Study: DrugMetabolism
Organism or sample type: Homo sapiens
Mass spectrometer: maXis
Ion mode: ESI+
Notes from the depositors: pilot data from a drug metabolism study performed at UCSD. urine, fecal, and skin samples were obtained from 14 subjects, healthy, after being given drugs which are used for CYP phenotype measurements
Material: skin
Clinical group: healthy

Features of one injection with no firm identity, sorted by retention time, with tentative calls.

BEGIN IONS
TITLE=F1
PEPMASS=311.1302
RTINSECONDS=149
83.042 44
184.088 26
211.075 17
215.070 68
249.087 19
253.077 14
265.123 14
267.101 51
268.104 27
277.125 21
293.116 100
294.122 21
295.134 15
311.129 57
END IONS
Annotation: Ion C19H19O4+, likely [M+H]+ of C19H18O4; structure open. A better scan would help confirm this.
Assigned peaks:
- 211.075 C14H11O2+ (loss of C5H8O2)
- 215.070 C13H11O3+ (loss of C6H8O)
- 265.123 C18H17O2+ (loss of CH2O2)
- 267.101 C17H15O3+ (loss of C2H4O)
- 293.116 C19H17O3+ (loss of H2O)
- 311.129 C19H19O4+ precursor

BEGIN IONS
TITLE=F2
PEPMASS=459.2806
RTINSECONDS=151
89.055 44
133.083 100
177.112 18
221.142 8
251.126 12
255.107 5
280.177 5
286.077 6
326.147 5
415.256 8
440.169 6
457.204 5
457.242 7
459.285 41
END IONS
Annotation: Ion formula C20H43O11+; adduct and structure open. Some main peaks are unassigned, so the spectrum may be mixed.

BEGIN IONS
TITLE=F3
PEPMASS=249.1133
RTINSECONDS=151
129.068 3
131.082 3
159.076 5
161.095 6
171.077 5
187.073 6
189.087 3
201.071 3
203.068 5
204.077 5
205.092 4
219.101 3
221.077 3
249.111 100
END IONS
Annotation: Best ion formula, uncertain: C14H17O4+.

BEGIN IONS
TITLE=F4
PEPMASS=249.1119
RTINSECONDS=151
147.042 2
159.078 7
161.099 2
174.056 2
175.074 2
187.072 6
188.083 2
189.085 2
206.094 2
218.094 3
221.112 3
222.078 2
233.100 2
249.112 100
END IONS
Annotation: Best ion formula, uncertain: C14H17O4+.

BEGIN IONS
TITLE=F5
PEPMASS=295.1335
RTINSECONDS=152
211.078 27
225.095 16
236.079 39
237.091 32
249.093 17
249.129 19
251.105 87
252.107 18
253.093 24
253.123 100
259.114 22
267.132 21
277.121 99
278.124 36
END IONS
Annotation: Best ion formula, uncertain: C19H19O3+.
Assigned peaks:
- 237.091 C16H13O2+ (loss of C3H6O)
- 249.129 C18H17O+ (loss of CH2O2)
- 251.105 C17H15O2+ (loss of C2H4O)
- 253.123 C17H17O2+ (loss of C2H2O)
- 277.121 C19H17O2+ (loss of H2O)

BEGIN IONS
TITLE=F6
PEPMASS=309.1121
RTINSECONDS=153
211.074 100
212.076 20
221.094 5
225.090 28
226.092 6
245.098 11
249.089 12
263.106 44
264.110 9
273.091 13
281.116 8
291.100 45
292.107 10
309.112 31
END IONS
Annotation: Ion C19H17O4+, likely [M+H]+ of C19H16O4; structure open.
Assigned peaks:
- 211.074 C14H11O2+ (loss of C5H6O2)
- 221.094 C16H13O+ (loss of C3H4O3)
- 225.090 C15H13O2+ (loss of C4H4O2)
- 245.098 C18H13O+ (loss of CH2O2 + H2O)
- 249.089 C17H13O2+ (loss of C2H4O2)
- 263.106 C18H15O2+ (loss of CH2O2)
- 273.091 C19H13O2+ (loss of 2 H2O)
- 281.116 C18H17O3+ (loss of CO)
- 291.100 C19H15O3+ (loss of H2O)
- 309.112 C19H17O4+ precursor
Possible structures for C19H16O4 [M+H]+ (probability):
- O=C1C=Cc2ccc(O)c(c2)-c2cc(ccc2O)CCC(=O)C1 (in silico) (0.13)
- O=C1C=CC(=O)Cc2ccc(O)c(c2)-c2cc(ccc2O)CC1 (in silico) (0.04)
- other (0.83)

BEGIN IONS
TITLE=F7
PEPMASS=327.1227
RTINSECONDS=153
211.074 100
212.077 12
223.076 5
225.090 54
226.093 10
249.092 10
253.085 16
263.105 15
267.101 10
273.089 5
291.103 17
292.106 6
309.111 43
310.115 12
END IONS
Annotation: Ion C19H19O5+, likely [M+H]+ of C19H18O5; structure open.
Assigned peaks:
- 211.074 C14H11O2+ (loss of C5H8O3)
- 223.076 C15H11O2+ (loss of C4H8O3)
- 225.090 C15H13O2+ (loss of C4H6O3)
- 249.092 C17H13O2+ (loss of C2H6O3)
- 253.085 C16H13O3+ (loss of C3H6O2)
- 263.105 C18H15O2+ (loss of CH2O2 + H2O)
- 267.101 C17H15O3+ (loss of C2H4O2)
- 273.089 C19H13O2+ (loss of 3 H2O)
- 291.103 C19H15O3+ (loss of 2 H2O)
- 309.111 C19H17O4+ (loss of H2O)
Possible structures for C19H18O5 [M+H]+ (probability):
- O=C1CCc2ccc(O)c(c2)-c2cc(ccc2O)CCC(=O)C1O (0.11)
- other (0.89)

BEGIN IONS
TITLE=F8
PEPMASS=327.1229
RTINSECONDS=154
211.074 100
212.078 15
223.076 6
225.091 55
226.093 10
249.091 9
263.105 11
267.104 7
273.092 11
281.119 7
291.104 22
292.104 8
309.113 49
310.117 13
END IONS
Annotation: Ion C19H19O5+, likely [M+H]+ of C19H18O5; structure open.
Assigned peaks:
- 211.074 C14H11O2+ (loss of C5H8O3)
- 223.076 C15H11O2+ (loss of C4H8O3)
- 225.091 C15H13O2+ (loss of C4H6O3)
- 249.091 C17H13O2+ (loss of C2H6O3)
- 263.105 C18H15O2+ (loss of CH2O2 + H2O)
- 273.092 C19H13O2+ (loss of 3 H2O)
- 281.119 C18H17O3+ (loss of CH2O2)
- 309.113 C19H17O4+ (loss of H2O)
Possible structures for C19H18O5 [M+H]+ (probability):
- O=C1CCc2ccc(O)c(c2)-c2cc(ccc2O)CCC(=O)C1O (0.11)
- other (0.89)

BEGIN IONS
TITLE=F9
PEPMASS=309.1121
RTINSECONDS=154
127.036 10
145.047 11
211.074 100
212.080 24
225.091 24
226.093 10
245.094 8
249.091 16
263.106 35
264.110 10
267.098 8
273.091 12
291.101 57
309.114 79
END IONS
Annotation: Ion C19H17O4+, likely [M+H]+ of C19H16O4; structure open.
Assigned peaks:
- 211.074 C14H11O2+ (loss of C5H6O2)
- 225.091 C15H13O2+ (loss of C4H4O2)
- 245.094 C18H13O+ (loss of CH2O2 + H2O)
- 249.091 C17H13O2+ (loss of C2H4O2)
- 263.106 C18H15O2+ (loss of CH2O2)
- 267.098 C17H15O3+ (loss of C2H2O)
- 273.091 C19H13O2+ (loss of 2 H2O)
- 291.101 C19H15O3+ (loss of H2O)
- 309.114 C19H17O4+ precursor
Possible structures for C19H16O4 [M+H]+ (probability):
- O=C1C=Cc2ccc(O)c(c2)-c2cc(ccc2O)CCC(=O)C1 (in silico) (0.13)
- O=C1C=CC(=O)Cc2ccc(O)c(c2)-c2cc(ccc2O)CC1 (in silico) (0.04)
- other (0.83)

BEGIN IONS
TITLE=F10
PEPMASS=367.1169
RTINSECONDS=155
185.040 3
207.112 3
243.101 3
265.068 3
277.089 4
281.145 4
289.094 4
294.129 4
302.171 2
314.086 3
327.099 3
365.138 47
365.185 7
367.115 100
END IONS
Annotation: Best ion formula, uncertain: C19H20NaO6+. Another ion of the same compound would help confirm this.

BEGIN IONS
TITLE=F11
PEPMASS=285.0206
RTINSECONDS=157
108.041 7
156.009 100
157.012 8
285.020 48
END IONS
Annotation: Likely Sulfachloropyridazine, Nc1ccc(S(=O)(=O)Nc2ccc(Cl)nn2)cc1 (C10H9ClN4O2S, [M+H]+). Class: Benzene and substituted derivatives.
Possible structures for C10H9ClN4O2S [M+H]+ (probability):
- Sulfachloropyridazine, Nc1ccc(S(=O)(=O)Nc2ccc(Cl)nn2)cc1 (0.90)
- Sulfaclozine, Nc1ccc(S(=O)(=O)Nc2cncc(Cl)n2)cc1 (0.04)
- other (0.06)

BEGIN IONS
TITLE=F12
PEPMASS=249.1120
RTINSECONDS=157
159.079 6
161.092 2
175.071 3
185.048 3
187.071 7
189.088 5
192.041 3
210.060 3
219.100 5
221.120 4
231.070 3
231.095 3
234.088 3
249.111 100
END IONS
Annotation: Best ion formula, uncertain: C14H17O4+.

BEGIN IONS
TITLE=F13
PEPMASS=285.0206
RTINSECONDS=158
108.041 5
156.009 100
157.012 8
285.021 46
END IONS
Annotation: Likely Sulfachloropyridazine, Nc1ccc(S(=O)(=O)Nc2ccc(Cl)nn2)cc1 (C10H9ClN4O2S, [M+H]+). Class: Benzene and substituted derivatives.
Possible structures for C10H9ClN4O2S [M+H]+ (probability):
- Sulfachloropyridazine, Nc1ccc(S(=O)(=O)Nc2ccc(Cl)nn2)cc1 (0.89)
- Sulfaclozine, Nc1ccc(S(=O)(=O)Nc2cncc(Cl)n2)cc1 (0.04)
- other (0.07)

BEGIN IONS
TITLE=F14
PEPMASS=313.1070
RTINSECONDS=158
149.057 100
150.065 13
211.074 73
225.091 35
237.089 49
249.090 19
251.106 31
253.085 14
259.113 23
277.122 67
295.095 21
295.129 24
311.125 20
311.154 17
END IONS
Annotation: Best ion formula, uncertain: C18H17O5+. Some main peaks are unassigned, so the spectrum may be mixed.

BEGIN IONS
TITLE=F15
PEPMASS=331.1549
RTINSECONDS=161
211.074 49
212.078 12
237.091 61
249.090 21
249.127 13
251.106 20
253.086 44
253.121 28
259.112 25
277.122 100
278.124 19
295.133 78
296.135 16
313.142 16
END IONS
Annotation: Tentatively Oc1ccc2cc1-c1cc(ccc1O)CC(O)C(O)CCC(O)C2 or a related isomer (C19H22O5, [M+H]+).
Assigned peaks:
- 211.074 C14H11O2+ (loss of C5H12O3)
- 237.091 C16H13O2+ (loss of C3H10O3)
- 249.090 C17H13O2+ (loss of C2H10O3)
- 249.127 C18H17O+ (loss of CH6O4)
- 251.106 C17H15O2+ (loss of C2H8O3)
- 253.086 C16H13O3+ (loss of C3H10O2)
- 253.121 C17H17O2+ (loss of C2H6O3)
- 259.112 C19H15O+ (loss of H8O4)
- 277.122 C19H17O2+ (loss of 3 H2O)
- 295.133 C19H19O3+ (loss of 2 H2O)
- 313.142 C19H21O4+ (loss of H2O)
Possible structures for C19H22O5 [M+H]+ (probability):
- Oc1ccc2cc1-c1cc(ccc1O)CC(O)C(O)CCC(O)C2 (0.24)
- Oc1ccc2cc1-c1cc(ccc1O)CC(O)C(O)CC(O)CC2 (0.09)
- other (0.67)

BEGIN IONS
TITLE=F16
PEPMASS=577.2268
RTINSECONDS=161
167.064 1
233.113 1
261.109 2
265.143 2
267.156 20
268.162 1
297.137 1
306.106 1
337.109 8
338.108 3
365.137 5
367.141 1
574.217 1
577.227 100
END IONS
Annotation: Ion C27H38NaO12+, likely [M+Na]+ of C27H38O12; structure open. Another ion of the same compound would help confirm this.
Assigned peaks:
- 233.113 C12H18NaO3+
- 265.143 C15H21O4+
- 577.227 C27H38NaO12+ precursor

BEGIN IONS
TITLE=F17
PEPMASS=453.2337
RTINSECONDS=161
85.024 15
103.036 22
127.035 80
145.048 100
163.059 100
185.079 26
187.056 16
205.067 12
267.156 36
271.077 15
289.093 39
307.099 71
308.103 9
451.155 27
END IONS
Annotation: Best ion formula, uncertain: C20H37O11+. The call may need more than this one scan.
Assigned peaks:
- 145.048 C6H9O4+
- 163.059 C6H11O5+
- 185.079 C9H13O4+
- 307.099 C12H19O9+ (loss of C8H18O2)

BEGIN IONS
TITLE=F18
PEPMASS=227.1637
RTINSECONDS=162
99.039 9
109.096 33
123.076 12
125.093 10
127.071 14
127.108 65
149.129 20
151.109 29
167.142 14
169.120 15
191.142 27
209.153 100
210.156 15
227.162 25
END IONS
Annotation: Ion formula C13H23O3+; adduct and structure open. A better scan would help confirm this. Some main peaks are unassigned, so the spectrum may be mixed.

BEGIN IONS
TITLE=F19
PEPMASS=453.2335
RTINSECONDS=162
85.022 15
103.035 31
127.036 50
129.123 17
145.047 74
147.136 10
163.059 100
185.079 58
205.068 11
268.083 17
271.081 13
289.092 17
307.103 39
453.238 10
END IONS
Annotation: Best ion formula, uncertain: C20H37O11+. The call may need more than this one scan.
Assigned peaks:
- 145.047 C6H9O4+
- 147.136 C8H19O2+
- 163.059 C6H11O5+
- 185.079 C9H13O4+
- 205.068 C8H13O6+
- 307.103 C12H19O9+ (loss of C8H18O2)

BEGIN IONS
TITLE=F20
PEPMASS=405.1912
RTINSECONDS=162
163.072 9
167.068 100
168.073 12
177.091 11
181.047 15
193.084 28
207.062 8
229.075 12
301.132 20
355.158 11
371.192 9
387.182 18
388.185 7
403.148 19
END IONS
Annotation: Best ion formula, uncertain: C22H29O7+.
Assigned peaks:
- 167.068 C9H11O3+
- 177.091 C11H13O2+
- 193.084 C11H13O3+
- 207.062 C11H11O4+ (loss of C11H18O3)
- 387.182 C22H27O6+ (loss of H2O)

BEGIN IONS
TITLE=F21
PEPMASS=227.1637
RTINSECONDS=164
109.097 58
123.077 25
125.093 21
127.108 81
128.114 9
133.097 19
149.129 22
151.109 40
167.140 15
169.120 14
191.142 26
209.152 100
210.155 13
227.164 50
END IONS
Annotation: Ion formula C13H23O3+; adduct and structure open. A better scan would help confirm this. Some main peaks are unassigned, so the spectrum may be mixed.

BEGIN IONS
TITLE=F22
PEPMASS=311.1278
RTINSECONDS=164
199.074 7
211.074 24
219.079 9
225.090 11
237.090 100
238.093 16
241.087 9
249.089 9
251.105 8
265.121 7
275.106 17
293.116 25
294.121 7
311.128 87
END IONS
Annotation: Ion C19H19O4+, likely [M+H]+ of C19H18O4; structure open.
Assigned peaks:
- 199.074 C13H11O2+ (loss of C6H8O2)
- 211.074 C14H11O2+ (loss of C5H8O2)
- 219.079 C16H11O+ (loss of C3H8O3)
- 225.090 C15H13O2+ (loss of C4H6O2)
- 237.090 C16H13O2+ (loss of C3H6O2)
- 241.087 C15H13O3+ (loss of C4H6O)
- 249.089 C17H13O2+ (loss of C2H6O2)
- 251.105 C17H15O2+ (loss of C2H4O2)
- 265.121 C18H17O2+ (loss of CH2O2)
- 275.106 C19H15O2+ (loss of 2 H2O)
- 293.116 C19H17O3+ (loss of H2O)
- 311.128 C19H19O4+ precursor
Possible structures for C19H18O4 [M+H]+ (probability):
- O=C1CCc2ccc(O)c(c2)-c2cc(ccc2O)CCC2OC12 (0.18)
- O=C1C=CCCc2ccc(O)c(c2)-c2cc(ccc2O)CC1O (0.07)
- O=C1Cc2ccc(O)c(c2)-c2cc(ccc2O)CCCC2OC12 (0.05)
- O=C1C=CC(O)Cc2ccc(O)c(c2)-c2cc(ccc2O)CC1 (0.03)
- other (0.67)

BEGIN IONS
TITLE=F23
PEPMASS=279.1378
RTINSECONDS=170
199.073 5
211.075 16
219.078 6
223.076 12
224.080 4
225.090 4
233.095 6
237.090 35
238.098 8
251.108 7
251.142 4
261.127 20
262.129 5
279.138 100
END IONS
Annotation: Best ion formula, uncertain: C19H19O2+.
Assigned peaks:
- 199.073 C13H11O2+ (loss of C6H8)
- 211.075 C14H11O2+ (loss of C5H8)
- 219.078 C16H11O+ (loss of C3H8O)
- 223.076 C15H11O2+ (loss of C4H8)
- 225.090 C15H13O2+ (loss of C4H6)
- 233.095 C17H13O+ (loss of C2H6O)
- 237.090 C16H13O2+ (loss of C3H6)
- 251.108 C17H15O2+ (loss of C2H4)
- 251.142 C18H19O+ (loss of CO)
- 261.127 C19H17O+ (loss of H2O)
- 279.138 C19H19O2+ precursor

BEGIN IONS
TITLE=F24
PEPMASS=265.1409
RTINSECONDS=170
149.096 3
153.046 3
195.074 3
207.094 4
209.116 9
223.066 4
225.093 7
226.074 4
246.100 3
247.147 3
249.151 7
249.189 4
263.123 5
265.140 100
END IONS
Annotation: Best ion formula, uncertain: C15H21O4+. A better scan would help confirm this.

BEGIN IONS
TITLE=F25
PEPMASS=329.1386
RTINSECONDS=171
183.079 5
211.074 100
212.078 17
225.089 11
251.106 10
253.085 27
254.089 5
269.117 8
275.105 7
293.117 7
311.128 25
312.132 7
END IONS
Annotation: Tentatively O=C1CCc2ccc(O)c(c2)-c2cc(ccc2O)CC(O)C(O)C1 or a related isomer (C19H20O5, [M+H]+).
Assigned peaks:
- 183.079 C13H11O+ (loss of C6H10O4)
- 211.074 C14H11O2+ (loss of C5H10O3)
- 225.089 C15H13O2+ (loss of C4H8O3)
- 251.106 C17H15O2+ (loss of C2H6O3)
- 253.085 C16H13O3+ (loss of C3H8O2)
- 269.117 C17H17O3+ (loss of C2H4O2)
- 275.105 C19H15O2+ (loss of 3 H2O)
- 293.117 C19H17O3+ (loss of 2 H2O)
- 311.128 C19H19O4+ (loss of H2O)
Possible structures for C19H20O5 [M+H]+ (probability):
- O=C1CCc2ccc(O)c(c2)-c2cc(ccc2O)CC(O)C(O)C1 (0.34)
- Casuarinondiol, O=C1CCC(O)Cc2ccc(O)c(c2)-c2cc(ccc2O)CC1O (0.05)
- other (0.61)

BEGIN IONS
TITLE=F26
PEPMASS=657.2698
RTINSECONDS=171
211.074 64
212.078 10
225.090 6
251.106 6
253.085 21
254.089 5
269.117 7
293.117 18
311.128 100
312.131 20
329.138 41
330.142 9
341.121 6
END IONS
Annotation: Best ion formula, uncertain: C38H41O10+. Class: Diarylheptanoids.
Assigned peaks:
- 211.074 C14H11O2+
- 225.090 C15H13O2+
- 251.106 C17H15O2+
- 253.085 C16H13O3+
- 269.117 C17H17O3+
- 293.117 C19H17O3+
- 311.128 C19H19O4+
- 329.138 C19H21O5+
- 341.121 C16H21O8+

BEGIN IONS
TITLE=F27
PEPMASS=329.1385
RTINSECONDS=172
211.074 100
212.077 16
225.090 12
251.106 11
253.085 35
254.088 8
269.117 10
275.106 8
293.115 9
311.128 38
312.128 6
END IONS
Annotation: Tentatively O=C1CCc2ccc(O)c(c2)-c2cc(ccc2O)CC(O)C(O)C1 or a related isomer (C19H20O5, [M+H]+).
Assigned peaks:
- 211.074 C14H11O2+ (loss of C5H10O3)
- 225.090 C15H13O2+ (loss of C4H8O3)
- 251.106 C17H15O2+ (loss of C2H6O3)
- 253.085 C16H13O3+ (loss of C3H8O2)
- 269.117 C17H17O3+ (loss of C2H4O2)
- 275.106 C19H15O2+ (loss of 3 H2O)
- 293.115 C19H17O3+ (loss of 2 H2O)
- 311.128 C19H19O4+ (loss of H2O)
Possible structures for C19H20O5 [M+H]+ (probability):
- O=C1CCc2ccc(O)c(c2)-c2cc(ccc2O)CC(O)C(O)C1 (0.34)
- Casuarinondiol, O=C1CCC(O)Cc2ccc(O)c(c2)-c2cc(ccc2O)CC1O (0.05)
- other (0.61)

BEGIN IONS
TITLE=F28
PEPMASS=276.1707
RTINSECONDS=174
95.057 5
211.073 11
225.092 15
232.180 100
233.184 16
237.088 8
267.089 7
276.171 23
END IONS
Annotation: Ion formula C15H22N3O2+; adduct and structure open. A better scan would help confirm this.
Assigned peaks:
- 232.180 C14H22N3+ (loss of CO2)
- 276.171 C15H22N3O2+ precursor
Possible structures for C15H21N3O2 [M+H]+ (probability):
- CCCCCc1cccn1C(Cc1cnc[nH]1)C(=O)O (in silico) (0.10)
- other (0.90)

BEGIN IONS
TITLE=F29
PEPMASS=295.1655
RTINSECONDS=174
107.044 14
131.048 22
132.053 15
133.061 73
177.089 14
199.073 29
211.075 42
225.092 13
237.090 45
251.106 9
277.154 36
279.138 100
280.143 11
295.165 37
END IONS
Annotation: Best ion formula, uncertain: C15H23N2O4+. A better scan would help confirm this.
